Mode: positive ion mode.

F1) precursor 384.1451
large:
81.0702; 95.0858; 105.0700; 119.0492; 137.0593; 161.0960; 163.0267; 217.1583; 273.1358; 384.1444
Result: Small ions: 105.0700 C8H9+, 95.0858 C7H11+, 81.0702 C6H9+. Formula candidates: C21H22NO6+, score 0.17. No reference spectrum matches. Retention time: 42.0 min.

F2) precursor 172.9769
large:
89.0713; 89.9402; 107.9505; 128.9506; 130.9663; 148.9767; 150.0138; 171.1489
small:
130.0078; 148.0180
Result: Likely inorganic or metal-containing ion. Retention time: 42.1 min.

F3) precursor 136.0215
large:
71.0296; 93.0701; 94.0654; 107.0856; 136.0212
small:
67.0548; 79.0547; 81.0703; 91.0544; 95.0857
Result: Tentative composition C7H6NS+. The call may need more than this one scan. Retention time: 42.1 min.

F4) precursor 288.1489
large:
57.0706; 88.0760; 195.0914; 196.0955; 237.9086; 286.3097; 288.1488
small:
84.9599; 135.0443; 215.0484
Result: [M+H]+ of C19H17N3; a weak lead is C.I. Basic Red 9, N=C1C=CC(=C(c2ccc(N)cc2)c2ccc(N)cc2)C=C1 or something close to it. Retention time: 42.1 min.
Peak formulas, by exact mass: 288.1488 C19H18N3+ (precursor); 195.0914 C13H11N2+ (loss of C6H7N); 57.0706 C4H9+
Structure candidates for C19H17N3 [M+H]+, most likely first: C.I. Basic Red 9, N=C1C=CC(=C(c2ccc(N)cc2)c2ccc(N)cc2)C=C1 (18%); N=C1C=CC(=C(c2cccc(N)c2)c2cccc(N)c2)C=C1 (9%); other (73%)

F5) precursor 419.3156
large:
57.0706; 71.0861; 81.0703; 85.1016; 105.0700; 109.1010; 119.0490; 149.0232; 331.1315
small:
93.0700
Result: [M+H]+ of C26H42O4; a weak lead is Diisononyl phthalate, CC(C)CCCCCCOC(=O)c1ccccc1C(=O)OCCCCCCC(C)C or something close to it. Retention time: 42.1 min.
Peak formulas, by exact mass: 149.0232 C8H5O3+; 119.0490 C8H7O+; 109.1010 C8H13+; 105.0700 C8H9+; 93.0700 C7H9+; 85.1016 C6H13+; 81.0703 C6H9+; 71.0861 C5H11+; 57.0706 C4H9+
Structure candidates for C26H42O4 [M+H]+, most likely first: Diisononyl phthalate, CC(C)CCCCCCOC(=O)c1ccccc1C(=O)OCCCCCCC(C)C (59%); Bis(3,5,5-trimethylhexyl) phthalate, CC(CCOC(=O)c1ccccc1C(=O)OCCC(C)CC(C)(C)C)CC(C)(C)C (4%); other (37%)

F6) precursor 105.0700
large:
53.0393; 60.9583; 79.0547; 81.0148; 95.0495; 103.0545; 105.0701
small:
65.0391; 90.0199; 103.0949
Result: Composition C8H9+; not identified further. Retention time: 42.1 min.

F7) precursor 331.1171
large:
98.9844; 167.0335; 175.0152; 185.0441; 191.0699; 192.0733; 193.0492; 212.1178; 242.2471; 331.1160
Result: [M+H]+ of C18H18O6; a weak lead is COc1cc(O)c2c(c1)OC(c1ccc(OC)c(OC)c1)CC2=O or something close to it. Retention time: 42.1 min.
Peak formulas, by exact mass: 331.1160 C18H19O6+ (precursor); 193.0492 C10H9O4+; 191.0699 C11H11O3+; 185.0441 C8H9O5+; 167.0335 C8H7O4+
Structure candidates for C18H18O6 [M+H]+, most likely first: COc1cc(O)c2c(c1)OC(c1ccc(OC)c(OC)c1)CC2=O (10%); other (90%)

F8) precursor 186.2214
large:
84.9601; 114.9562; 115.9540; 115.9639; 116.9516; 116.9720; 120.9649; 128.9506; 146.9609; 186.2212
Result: Likely inorganic or metal-containing ion. Retention time: 42.1 min.

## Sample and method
Species: Nelumbo nucifera
MS platform: Q Exactive
Study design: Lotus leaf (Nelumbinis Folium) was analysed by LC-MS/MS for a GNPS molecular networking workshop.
Material: leaf
Method: Q Exactive
Study: Workshop molecular network
Keywords: Lotus leaf (Nelumbinis Folium), GNPS
MassIVE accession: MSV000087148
